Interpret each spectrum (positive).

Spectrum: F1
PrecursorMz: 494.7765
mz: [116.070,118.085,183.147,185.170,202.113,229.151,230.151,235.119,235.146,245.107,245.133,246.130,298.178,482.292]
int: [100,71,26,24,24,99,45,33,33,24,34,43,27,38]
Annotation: By mass alone: 118.085 C5H12NO2+, 116.070 C5H10NO2+. Eluted at 222 s.

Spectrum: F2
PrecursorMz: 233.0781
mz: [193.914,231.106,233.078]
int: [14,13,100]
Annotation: Ion formula probably C11H14NaO4+. Another ion of the same compound would help confirm this. Eluted at 280 s.

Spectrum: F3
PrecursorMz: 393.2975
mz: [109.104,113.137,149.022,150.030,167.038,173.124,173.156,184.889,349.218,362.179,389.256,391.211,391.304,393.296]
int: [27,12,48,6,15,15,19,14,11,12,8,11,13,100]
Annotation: Ion formula probably C24H41O4+. This scan alone may not settle the call. Eluted at 506 s.

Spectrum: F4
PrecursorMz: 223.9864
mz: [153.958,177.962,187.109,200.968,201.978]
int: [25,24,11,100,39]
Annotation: Likely inorganic or metal-containing ion. This scan alone may not settle the call. Eluted at 595 s.

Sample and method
Organism or sample type: Staphylococcus epidermidis
Mass spectrometer: maXis
Preparation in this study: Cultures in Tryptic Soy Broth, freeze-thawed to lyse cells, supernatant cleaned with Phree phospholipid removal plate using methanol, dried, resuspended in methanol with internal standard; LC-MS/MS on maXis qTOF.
Setting: healthy human skin isolate
Medium: Tryptic Soy Broth
Extract: methanol
Material: bacterial culture supernatant extract
Dataset: Staphylococcus healthy skin isolates
MassIVE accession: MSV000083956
